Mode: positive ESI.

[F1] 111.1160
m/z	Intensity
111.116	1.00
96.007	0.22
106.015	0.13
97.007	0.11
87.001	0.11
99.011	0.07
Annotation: Ion formula probably C8H15+. A better scan would help confirm this. It comes off at 1.7 min.

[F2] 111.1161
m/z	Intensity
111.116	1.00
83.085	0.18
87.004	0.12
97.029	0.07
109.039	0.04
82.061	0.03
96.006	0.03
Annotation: Ion formula probably C8H15+. It comes off at 1.8 min.

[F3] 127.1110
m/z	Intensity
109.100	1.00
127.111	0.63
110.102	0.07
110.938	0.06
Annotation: C8H15O+; most likely C8H14O as [M+H]+. No structure assigned. Confidence 0.88. It comes off at 1.8 min.
Peaks: 109.100 C8H13+ loss of H2O; 127.111 C8H15O+ (precursor)

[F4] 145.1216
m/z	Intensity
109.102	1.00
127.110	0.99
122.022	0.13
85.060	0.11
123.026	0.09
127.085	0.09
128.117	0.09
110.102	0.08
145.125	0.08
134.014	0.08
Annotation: C8H17O2+; most likely C8H16O2 as [M+H]+. No structure assigned. A better scan would help confirm this. Confidence 0.90. It comes off at 1.8 min.
Peaks: 109.102 C8H13+ loss of 2 H2O; 127.110 C8H15O+ loss of H2O

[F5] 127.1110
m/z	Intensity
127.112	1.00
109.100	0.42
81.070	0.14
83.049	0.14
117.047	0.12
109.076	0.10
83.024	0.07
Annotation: C8H15O+; most likely C8H14O as [M+H]+. No structure assigned. Confidence 0.74. It comes off at 1.8 min.
Structure candidates for C8H14O [M+H]+, most likely first: 0.17 sulcatone, CC(=O)CCC=C(C)C; 0.04 1-Cyclohexylethanone, CC(=O)C1CCCCC1; 0.03 Cyclooctanone, O=C1CCCCCCC1; 0.76 not listed
Peaks: 81.070 C6H9+ loss of C2H6O; 83.049 C5H7O+ loss of C3H8; 109.100 C8H13+ loss of H2O; 127.112 C8H15O+ (precursor)

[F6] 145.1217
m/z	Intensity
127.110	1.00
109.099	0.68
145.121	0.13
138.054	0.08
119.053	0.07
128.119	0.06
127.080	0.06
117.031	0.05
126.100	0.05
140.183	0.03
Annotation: The ion is C8H17O2+. A better scan would help confirm this. It comes off at 1.9 min.

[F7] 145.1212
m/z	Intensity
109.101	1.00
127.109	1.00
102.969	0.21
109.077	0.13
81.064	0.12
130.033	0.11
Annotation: Ion formula probably C8H17O2+. A better scan would help confirm this. It comes off at 1.9 min.

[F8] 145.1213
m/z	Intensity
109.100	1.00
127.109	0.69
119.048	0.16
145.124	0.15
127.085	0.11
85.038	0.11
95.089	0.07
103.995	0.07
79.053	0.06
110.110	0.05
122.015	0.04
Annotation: Ion formula probably C8H17O2+. A better scan would help confirm this. It comes off at 1.9 min.

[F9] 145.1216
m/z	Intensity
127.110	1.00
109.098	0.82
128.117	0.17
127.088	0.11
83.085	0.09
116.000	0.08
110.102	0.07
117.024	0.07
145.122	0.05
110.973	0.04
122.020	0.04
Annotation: The ion is C8H17O2+. A better scan would help confirm this. It comes off at 2.0 min.

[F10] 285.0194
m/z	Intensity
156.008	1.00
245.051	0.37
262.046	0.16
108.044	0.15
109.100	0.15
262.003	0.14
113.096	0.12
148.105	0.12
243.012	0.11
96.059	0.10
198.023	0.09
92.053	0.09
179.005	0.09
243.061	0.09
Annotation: Tentatively Sulfaclozine, Nc1ccc(S(=O)(=O)Nc2cncc(Cl)n2)cc1 or a related isomer (C10H9ClN4O2S, [M+H]+). It comes off at 2.1 min.

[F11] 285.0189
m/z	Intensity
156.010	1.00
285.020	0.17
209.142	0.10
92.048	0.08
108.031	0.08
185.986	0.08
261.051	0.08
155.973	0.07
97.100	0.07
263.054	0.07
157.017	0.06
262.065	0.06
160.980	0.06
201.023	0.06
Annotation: [M+H]+ of C10H9ClN4O2S; probably Sulfaclozine, Nc1ccc(S(=O)(=O)Nc2cncc(Cl)n2)cc1 or a near isomer. Class: Benzene and substituted derivatives. Confidence 0.73. It comes off at 2.1 min.
Structure candidates for C10H9ClN4O2S [M+H]+, most likely first: 0.30 Sulfachloropyridazine, Nc1ccc(S(=O)(=O)Nc2ccc(Cl)nn2)cc1; 0.29 Sulfaclozine, Nc1ccc(S(=O)(=O)Nc2cncc(Cl)n2)cc1; 0.41 not listed
Peaks: 92.048 C6H6N+ loss of C4H4ClN3O2S; 156.010 C6H6NO2S+ loss of C4H4ClN3; 285.020 C10H10ClN4O2S+ (precursor)

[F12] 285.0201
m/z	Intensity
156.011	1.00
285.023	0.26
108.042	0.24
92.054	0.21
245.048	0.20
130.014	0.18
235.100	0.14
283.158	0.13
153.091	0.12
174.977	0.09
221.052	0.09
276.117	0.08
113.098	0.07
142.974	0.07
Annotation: [M+H]+ of C10H9ClN4O2S; best candidate, uncertain: Sulfachloropyridazine, Nc1ccc(S(=O)(=O)Nc2ccc(Cl)nn2)cc1. Confidence 0.58. It comes off at 2.2 min.
Structure candidates for C10H9ClN4O2S [M+H]+, most likely first: 0.58 Sulfachloropyridazine, Nc1ccc(S(=O)(=O)Nc2ccc(Cl)nn2)cc1; 0.29 Sulfaclozine, Nc1ccc(S(=O)(=O)Nc2cncc(Cl)n2)cc1; 0.13 not listed
Peaks: 156.011 C6H6NO2S+ loss of C4H4ClN3; 285.023 C10H10ClN4O2S+ (precursor)

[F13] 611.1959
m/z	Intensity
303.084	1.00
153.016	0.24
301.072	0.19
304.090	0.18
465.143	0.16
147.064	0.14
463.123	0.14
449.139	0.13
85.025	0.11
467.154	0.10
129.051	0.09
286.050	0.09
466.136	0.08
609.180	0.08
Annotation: Tentatively Hesperidin, COc1ccc(C2CC(=O)c3c(O)cc(OC4OC(COC5OC(C)C(O)C(O)C5O)C(O)C(O)C4O)cc3O2)cc1O or a related isomer (C28H34O15, [M+H]+). Confidence 0.65. It comes off at 2.2 min.
Structure candidates for C28H34O15 [M+H]+, most likely first: 0.65 Hesperidin, COc1ccc(C2CC(=O)c3c(O)cc(OC4OC(COC5OC(C)C(O)C(O)C5O)C(O)C(O)C4O)cc3O2)cc1O; 0.04 Clematin, COc1cc(C2CC(=O)c3c(O)cc(OC4OC(COC5OC(C)C(O)C(O)C5O)C(O)C(O)C4O)cc3O2)ccc1O; 0.04 Neohesperidin, COc1ccc(C2CC(=O)c3c(O)cc(OC4OC(CO)C(O)C(O)C4OC4OC(C)C(O)C(O)C4O)cc3O2)cc1O; 0.03 COc1ccc(C=CC(=O)c2c(O)cc(OC3OC(CO)C(O)C(O)C3OC3OC(C)C(O)C(O)C3O)cc2O)cc1O; 0.24 not listed
Peaks: 147.064 C6H11O4+; 303.084 C16H15O6+; 463.123 C22H23O11+ loss of C6H12O4; 467.154 C22H27O11+ loss of C6H8O4

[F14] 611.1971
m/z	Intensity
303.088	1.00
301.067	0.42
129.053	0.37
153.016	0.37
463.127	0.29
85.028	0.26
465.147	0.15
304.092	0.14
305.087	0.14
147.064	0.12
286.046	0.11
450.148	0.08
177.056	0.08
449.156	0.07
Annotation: Tentatively Hesperidin, COc1ccc(C2CC(=O)c3c(O)cc(OC4OC(COC5OC(C)C(O)C(O)C5O)C(O)C(O)C4O)cc3O2)cc1O or a related isomer (C28H34O15, [M+H]+). It comes off at 2.2 min.

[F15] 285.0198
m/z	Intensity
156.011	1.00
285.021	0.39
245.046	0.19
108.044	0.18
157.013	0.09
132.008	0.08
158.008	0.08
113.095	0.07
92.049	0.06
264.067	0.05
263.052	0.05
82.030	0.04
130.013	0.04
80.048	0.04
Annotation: [M+H]+ of C10H9ClN4O2S; best candidate, uncertain: Sulfachloropyridazine, Nc1ccc(S(=O)(=O)Nc2ccc(Cl)nn2)cc1. Class: Benzene and substituted derivatives. Confidence 0.58. It comes off at 2.2 min.
Structure candidates for C10H9ClN4O2S [M+H]+, most likely first: 0.58 Sulfachloropyridazine, Nc1ccc(S(=O)(=O)Nc2ccc(Cl)nn2)cc1; 0.36 Sulfaclozine, Nc1ccc(S(=O)(=O)Nc2cncc(Cl)n2)cc1; 0.06 not listed
Peaks: 92.049 C6H6N+ loss of C4H4ClN3O2S; 108.044 C6H6NO+ loss of C4H4ClN3OS; 156.011 C6H6NO2S+ loss of C4H4ClN3; 285.021 C10H10ClN4O2S+ (precursor)

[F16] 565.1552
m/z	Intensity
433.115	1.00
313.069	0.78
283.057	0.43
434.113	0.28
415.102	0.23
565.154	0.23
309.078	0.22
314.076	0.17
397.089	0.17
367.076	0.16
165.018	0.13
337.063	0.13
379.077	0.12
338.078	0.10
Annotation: Tentatively O=c1cc(-c2ccc(O)cc2)oc2c(C3OC(CO)C(O)C(O)C3OC3OC(CO)C(O)C3O)c(O)cc(O)c12 or a related isomer (C26H28O14, [M+H]+). Confidence 0.52. It comes off at 2.2 min.
Structure candidates for C26H28O14 [M+H]+, most likely first: 0.10 Isovitexin 2''-O-arabinoside, O=c1cc(-c2ccc(O)cc2)oc2cc(O)c(C3OC(CO)C(O)C(O)C3OC3OCC(O)C(O)C3O)c(O)c12; 0.06 O=c1cc(-c2ccc(O)cc2)oc2c(C3OC(CO)C(O)C(O)C3OC3OCC(O)C(O)C3O)c(O)cc(O)c12; 0.04 O=c1cc(-c2ccc(O)cc2)oc2c(C3OC(CO)C(O)C(O)C3OC3OC(CO)C(O)C3O)c(O)cc(O)c12; 0.80 not listed
Peaks: 165.018 C8H5O4+; 283.057 C16H11O5+; 313.069 C17H13O6+; 397.089 C21H17O8+ loss of C5H12O6; 415.102 C21H19O9+ loss of C5H10O5; 433.115 C21H21O10+ loss of C5H8O4; 565.154 C26H29O14+ (precursor)

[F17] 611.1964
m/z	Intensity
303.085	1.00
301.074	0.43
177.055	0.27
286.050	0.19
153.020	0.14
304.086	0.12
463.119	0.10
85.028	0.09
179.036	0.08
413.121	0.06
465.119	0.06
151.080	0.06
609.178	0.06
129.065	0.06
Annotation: [M+H]+ of C28H34O15; probably Neohesperidin, COc1ccc(C2CC(=O)c3c(O)cc(OC4OC(CO)C(O)C(O)C4OC4OC(C)C(O)C(O)C4O)cc3O2)cc1O or a near isomer. Confidence 0.89. It comes off at 2.2 min.
Structure candidates for C28H34O15 [M+H]+, most likely first: 0.17 Neohesperidin, COc1ccc(C2CC(=O)c3c(O)cc(OC4OC(CO)C(O)C(O)C4OC4OC(C)C(O)C(O)C4O)cc3O2)cc1O; 0.12 Hesperidin, COc1ccc(C2CC(=O)c3c(O)cc(OC4OC(COC5OC(C)C(O)C(O)C5O)C(O)C(O)C4O)cc3O2)cc1O; 0.04 COc1ccc(C=CC(=O)c2c(O)cc(OC3OC(CO)C(O)C(O)C3OC3OC(C)C(O)C(O)C3O)cc2O)cc1O; 0.67 not listed
Peaks: 85.028 C4H5O2+; 177.055 C10H9O3+; 301.074 C9H17O11+; 303.085 C16H15O6+; 413.121 C22H21O8+ loss of C6H14O7; 463.119 C22H23O11+ loss of C6H12O4

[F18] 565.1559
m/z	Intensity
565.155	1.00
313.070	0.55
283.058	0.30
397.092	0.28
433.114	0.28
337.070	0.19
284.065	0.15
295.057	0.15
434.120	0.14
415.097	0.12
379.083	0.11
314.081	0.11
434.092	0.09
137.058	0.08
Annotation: [M+H]+ of C26H28O14; probably Isovitexin 2''-O-arabinoside, O=c1cc(-c2ccc(O)cc2)oc2cc(O)c(C3OC(CO)C(O)C(O)C3OC3OCC(O)C(O)C3O)c(O)c12 or a near isomer. Confidence 0.72. It comes off at 2.3 min.
Peaks: 137.058 C8H9O2+; 283.058 C16H11O5+; 295.057 C17H11O5+; 313.070 C17H13O6+; 337.070 C19H13O6+; 397.092 C21H17O8+ loss of C5H12O6; 433.114 C21H21O10+ loss of C5H8O4; 565.155 C26H29O14+ (precursor)

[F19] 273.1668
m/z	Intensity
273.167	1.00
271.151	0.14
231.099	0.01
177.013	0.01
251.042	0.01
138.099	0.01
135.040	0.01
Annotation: The ion is C12H26NaO5+. This ion alone may not settle the call. It comes off at 2.3 min.

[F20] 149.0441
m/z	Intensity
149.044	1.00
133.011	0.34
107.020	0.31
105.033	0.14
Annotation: Ion formula probably C5H9O5+. A better scan would help confirm this. It comes off at 2.3 min.

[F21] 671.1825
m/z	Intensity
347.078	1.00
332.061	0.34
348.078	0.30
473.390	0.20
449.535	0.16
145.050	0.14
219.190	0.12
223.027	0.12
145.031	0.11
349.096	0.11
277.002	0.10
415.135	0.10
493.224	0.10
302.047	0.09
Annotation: C29H35O18+; most likely C29H34O18 as [M+H]+. No structure assigned. Class: Flavonoids. Confidence 0.73. It comes off at 2.3 min.
Peaks: 145.050 C6H9O4+; 277.002 C5H9O13+; 347.078 C17H15O8+; 349.096 C10H21O13+; 415.135 C22H23O8+

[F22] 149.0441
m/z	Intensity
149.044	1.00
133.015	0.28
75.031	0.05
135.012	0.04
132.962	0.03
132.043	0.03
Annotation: Ion formula probably C4H6N4NaO+. A better scan would help confirm this. It comes off at 2.4 min.

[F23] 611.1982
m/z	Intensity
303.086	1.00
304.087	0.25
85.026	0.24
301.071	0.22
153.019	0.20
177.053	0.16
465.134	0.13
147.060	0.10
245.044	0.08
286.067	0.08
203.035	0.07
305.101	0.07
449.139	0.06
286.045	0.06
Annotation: [M+H]+ of C28H34O15; probably Hesperidin, COc1ccc(C2CC(=O)c3c(O)cc(OC4OC(COC5OC(C)C(O)C(O)C5O)C(O)C(O)C4O)cc3O2)cc1O or a near isomer. Confidence 0.81. It comes off at 2.4 min.
Structure candidates for C28H34O15 [M+H]+, most likely first: 0.37 Hesperidin, COc1ccc(C2CC(=O)c3c(O)cc(OC4OC(COC5OC(C)C(O)C(O)C5O)C(O)C(O)C4O)cc3O2)cc1O; 0.03 Neohesperidin, COc1ccc(C2CC(=O)c3c(O)cc(OC4OC(CO)C(O)C(O)C4OC4OC(C)C(O)C(O)C4O)cc3O2)cc1O; 0.03 COc1ccc(C=CC(=O)c2c(O)cc(OC3OC(CO)C(O)C(O)C3OC3OC(C)C(O)C(O)C3O)cc2O)cc1O; 0.03 Clematin, COc1cc(C2CC(=O)c3c(O)cc(OC4OC(COC5OC(C)C(O)C(O)C5O)C(O)C(O)C4O)cc3O2)ccc1O; 0.54 not listed
Peaks: 177.053 C10H9O3+; 245.044 C13H9O5+; 301.071 C16H13O6+; 303.086 C16H15O6+; 305.101 C16H17O6+; 449.139 C22H25O10+ loss of C6H10O5; 465.134 C22H25O11+ loss of C6H10O4

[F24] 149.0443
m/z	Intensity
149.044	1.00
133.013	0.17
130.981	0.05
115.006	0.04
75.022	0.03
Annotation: C6H13S2+; most likely C6H12S2 as [M+H]+. No structure assigned. A better scan would help confirm this. Confidence 0.72. It comes off at 2.4 min.
Structure candidates for C6H12S2 [M+H]+, most likely first: 0.15 Allyl propyl disulfide, C=CCSSCCC; 0.06 3,3-dimethyldithiane, CC1(C)CCCSS1; 0.03 3,6-dimethyldithiane, CC1CCC(C)SS1; 0.03 2,2,4,4-tetramethyl-1,3-dithietane, CC1(C)SC(C)(C)S1; 0.03 2,4-diethyl-1,3-dithietane, CCC1SC(CC)S1; 0.70 not listed
Peaks: 133.013 C5H9S2+ loss of CH4; 149.044 C6H13S2+ (precursor)

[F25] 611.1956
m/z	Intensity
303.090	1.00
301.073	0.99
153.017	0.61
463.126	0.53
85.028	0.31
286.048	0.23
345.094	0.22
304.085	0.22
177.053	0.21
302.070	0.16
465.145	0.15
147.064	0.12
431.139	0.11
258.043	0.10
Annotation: [M+H]+ of C28H34O15; probably Hesperidin, COc1ccc(C2CC(=O)c3c(O)cc(OC4OC(COC5OC(C)C(O)C(O)C5O)C(O)C(O)C4O)cc3O2)cc1O or a near isomer. Confidence 0.78. It comes off at 2.4 min.
Structure candidates for C28H34O15 [M+H]+, most likely first: 0.33 Hesperidin, COc1ccc(C2CC(=O)c3c(O)cc(OC4OC(COC5OC(C)C(O)C(O)C5O)C(O)C(O)C4O)cc3O2)cc1O; 0.04 Neohesperidin, COc1ccc(C2CC(=O)c3c(O)cc(OC4OC(CO)C(O)C(O)C4OC4OC(C)C(O)C(O)C4O)cc3O2)cc1O; 0.04 Clematin, COc1cc(C2CC(=O)c3c(O)cc(OC4OC(COC5OC(C)C(O)C(O)C5O)C(O)C(O)C4O)cc3O2)ccc1O; 0.04 COc1ccc(C=CC(=O)c2c(O)cc(OC3OC(CO)C(O)C(O)C3OC3OC(C)C(O)C(O)C3O)cc2O)cc1O; 0.55 not listed
Peaks: 85.028 C4H5O2+; 147.064 C6H11O4+; 153.017 C7H5O4+; 177.053 C10H9O3+; 303.090 C9H19O11+; 345.094 C18H17O7+; 431.139 C15H27O14+ loss of C13H8O; 463.126 C22H23O11+ loss of C6H12O4

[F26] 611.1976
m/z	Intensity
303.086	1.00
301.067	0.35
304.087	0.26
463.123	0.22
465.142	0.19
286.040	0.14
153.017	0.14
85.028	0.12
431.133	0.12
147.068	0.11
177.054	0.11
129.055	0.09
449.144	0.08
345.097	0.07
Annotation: [M+H]+ of C28H34O15; probably Hesperidin, COc1ccc(C2CC(=O)c3c(O)cc(OC4OC(COC5OC(C)C(O)C(O)C5O)C(O)C(O)C4O)cc3O2)cc1O or a near isomer. Confidence 0.79. It comes off at 2.4 min.
Structure candidates for C28H34O15 [M+H]+, most likely first: 0.33 Hesperidin, COc1ccc(C2CC(=O)c3c(O)cc(OC4OC(COC5OC(C)C(O)C(O)C5O)C(O)C(O)C4O)cc3O2)cc1O; 0.04 Neohesperidin, COc1ccc(C2CC(=O)c3c(O)cc(OC4OC(CO)C(O)C(O)C4OC4OC(C)C(O)C(O)C4O)cc3O2)cc1O; 0.04 Clematin, COc1cc(C2CC(=O)c3c(O)cc(OC4OC(COC5OC(C)C(O)C(O)C5O)C(O)C(O)C4O)cc3O2)ccc1O; 0.04 COc1ccc(C=CC(=O)c2c(O)cc(OC3OC(CO)C(O)C(O)C3OC3OC(C)C(O)C(O)C3O)cc2O)cc1O; 0.55 not listed
Peaks: 85.028 C4H5O2+; 129.055 C6H9O3+; 153.017 C7H5O4+; 177.054 C10H9O3+; 303.086 C16H15O6+; 345.097 C18H17O7+; 431.133 C22H23O9+ loss of C6H12O6; 449.144 C22H25O10+ loss of C6H10O5; 463.123 C22H23O11+ loss of C6H12O4

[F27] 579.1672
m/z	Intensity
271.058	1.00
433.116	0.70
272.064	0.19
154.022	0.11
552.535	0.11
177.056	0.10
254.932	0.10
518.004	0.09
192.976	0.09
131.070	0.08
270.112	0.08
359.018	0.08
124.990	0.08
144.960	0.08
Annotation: C27H31O14+; most likely C27H30O14 as [M+H]+. No structure assigned. It comes off at 2.5 min.

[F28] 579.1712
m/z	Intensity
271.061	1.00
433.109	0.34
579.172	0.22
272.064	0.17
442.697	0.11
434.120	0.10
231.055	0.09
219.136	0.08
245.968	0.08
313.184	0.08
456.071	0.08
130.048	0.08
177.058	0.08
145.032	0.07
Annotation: C27H31O14+; most likely C27H30O14 as [M+H]+. No structure assigned. Confidence 0.90. It comes off at 2.5 min.
Structure candidates for C27H30O14 [M+H]+, most likely first: 0.07 Rhoifolin, CC1OC(OC2C(Oc3cc(O)c4c(=O)cc(-c5ccc(O)cc5)oc4c3)OC(CO)C(O)C2O)C(O)C(O)C1O; 0.04 Isorhoifolin, CC1OC(OCC2OC(Oc3cc(O)c4c(=O)cc(-c5ccc(O)cc5)oc4c3)C(O)C(O)C2O)C(O)C(O)C1O; 0.04 CC1OC(OCC2OC(Oc3cc(O)c4c(=O)c(O)c(-c5ccccc5)oc4c3)C(O)C(O)C2O)C(O)C(O)C1O; 0.85 not listed
Peaks: 219.136 C14H19O2+; 271.061 C15H11O5+; 433.109 C21H21O10+ loss of C6H10O4; 579.172 C27H31O14+ (precursor)

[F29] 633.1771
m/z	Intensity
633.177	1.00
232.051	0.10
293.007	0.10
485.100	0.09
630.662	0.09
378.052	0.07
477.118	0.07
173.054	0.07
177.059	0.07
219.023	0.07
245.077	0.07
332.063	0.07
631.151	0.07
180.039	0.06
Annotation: Ion formula probably C28H34NaO15+. A better scan would help confirm this. It comes off at 2.5 min.

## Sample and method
Organism: Citrus sinensis
MS platform: maXis 4G
Preparation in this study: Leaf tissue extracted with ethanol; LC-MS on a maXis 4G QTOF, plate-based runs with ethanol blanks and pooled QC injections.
Material: leaf
Extract: ethanol
Strain: Valencia orange
Project: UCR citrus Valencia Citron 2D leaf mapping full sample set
